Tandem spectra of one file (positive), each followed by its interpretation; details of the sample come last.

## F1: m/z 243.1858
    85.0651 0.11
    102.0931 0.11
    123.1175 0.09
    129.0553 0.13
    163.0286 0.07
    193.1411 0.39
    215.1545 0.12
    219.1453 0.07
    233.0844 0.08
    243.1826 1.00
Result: Neutral losses: C2H4 to 215.1545. By mass alone: 123.1175 C9H15+. Retention time: 73 s.

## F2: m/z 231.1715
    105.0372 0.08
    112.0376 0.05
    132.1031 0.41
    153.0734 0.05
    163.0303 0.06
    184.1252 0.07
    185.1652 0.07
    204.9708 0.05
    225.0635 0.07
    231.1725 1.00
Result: Ion formula probably C11H23N2O3+. Retention time: 72 s.

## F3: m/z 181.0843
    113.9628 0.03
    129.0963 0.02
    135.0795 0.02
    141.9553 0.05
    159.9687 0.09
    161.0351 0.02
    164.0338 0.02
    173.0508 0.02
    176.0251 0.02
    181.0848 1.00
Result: Reads as inorganic or metal-containing ion. This scan alone may not settle the call. Retention time: 69 s.

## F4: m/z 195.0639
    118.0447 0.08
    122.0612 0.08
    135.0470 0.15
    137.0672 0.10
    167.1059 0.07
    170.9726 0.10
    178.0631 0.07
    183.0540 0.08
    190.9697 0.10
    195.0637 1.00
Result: Ion formula probably C8H12NaO4+. This scan alone may not settle the call. Retention time: 78 s.

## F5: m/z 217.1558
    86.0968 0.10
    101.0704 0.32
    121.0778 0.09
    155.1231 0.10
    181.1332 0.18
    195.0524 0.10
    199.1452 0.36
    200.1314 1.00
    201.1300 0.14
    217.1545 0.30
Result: Ion formula probably C10H21N2O3+. Retention time: 70 s.

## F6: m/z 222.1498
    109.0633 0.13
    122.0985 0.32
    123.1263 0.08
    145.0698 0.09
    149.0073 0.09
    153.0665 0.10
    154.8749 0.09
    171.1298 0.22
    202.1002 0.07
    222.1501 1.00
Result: Ion formula probably C13H20NO2+. This scan alone may not settle the call. Retention time: 80 s.

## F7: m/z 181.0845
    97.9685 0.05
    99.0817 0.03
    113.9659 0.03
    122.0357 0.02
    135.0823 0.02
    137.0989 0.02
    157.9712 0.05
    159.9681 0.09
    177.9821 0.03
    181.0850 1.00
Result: Reads as inorganic or metal-containing ion. This scan alone may not settle the call. Retention time: 70 s.

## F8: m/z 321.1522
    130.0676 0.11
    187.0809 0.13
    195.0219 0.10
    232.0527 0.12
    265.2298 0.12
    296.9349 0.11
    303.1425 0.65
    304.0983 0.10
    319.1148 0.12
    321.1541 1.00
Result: Neutral losses: H2O to 303.1425. Retention time: 82 s.

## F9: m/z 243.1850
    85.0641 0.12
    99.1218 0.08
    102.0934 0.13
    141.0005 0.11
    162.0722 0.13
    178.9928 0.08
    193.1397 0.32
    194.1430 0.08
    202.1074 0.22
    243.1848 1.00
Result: No annotation. Retention time: 71 s.

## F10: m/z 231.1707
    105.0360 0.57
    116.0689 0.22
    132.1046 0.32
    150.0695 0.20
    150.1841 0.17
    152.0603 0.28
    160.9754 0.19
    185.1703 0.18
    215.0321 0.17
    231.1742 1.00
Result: Unassigned. Retention time: 74 s.

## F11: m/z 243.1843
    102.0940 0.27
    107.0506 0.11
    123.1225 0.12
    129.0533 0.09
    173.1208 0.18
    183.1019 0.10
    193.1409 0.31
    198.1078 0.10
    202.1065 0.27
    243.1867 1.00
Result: Not annotated. Retention time: 68 s.

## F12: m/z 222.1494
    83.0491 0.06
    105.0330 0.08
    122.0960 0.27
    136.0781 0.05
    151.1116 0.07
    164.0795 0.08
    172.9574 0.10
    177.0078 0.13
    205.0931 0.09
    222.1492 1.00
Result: Ion formula probably C13H20NO2+. Retention time: 82 s.

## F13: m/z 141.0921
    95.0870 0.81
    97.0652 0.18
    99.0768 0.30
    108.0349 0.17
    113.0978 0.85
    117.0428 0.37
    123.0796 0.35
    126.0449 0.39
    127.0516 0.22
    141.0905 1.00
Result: Composition C8H13O2+; not identified further. Retention time: 74 s.

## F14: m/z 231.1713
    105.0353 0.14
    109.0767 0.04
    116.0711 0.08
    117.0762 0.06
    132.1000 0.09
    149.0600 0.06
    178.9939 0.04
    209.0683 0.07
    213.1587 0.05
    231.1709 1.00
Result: Ion formula probably C11H23N2O3+. Retention time: 73 s.

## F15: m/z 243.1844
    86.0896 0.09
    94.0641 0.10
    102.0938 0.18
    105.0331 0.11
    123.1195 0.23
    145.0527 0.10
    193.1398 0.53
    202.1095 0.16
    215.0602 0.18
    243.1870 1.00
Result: Unassigned. Retention time: 69 s.

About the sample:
Acquired on: maXis
Study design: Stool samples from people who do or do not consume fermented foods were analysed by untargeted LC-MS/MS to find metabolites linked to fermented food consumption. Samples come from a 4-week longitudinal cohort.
Run details: run type: blank
Study: Danone fermentation study
Keywords: fecal, fermentation, fermented foods
MassIVE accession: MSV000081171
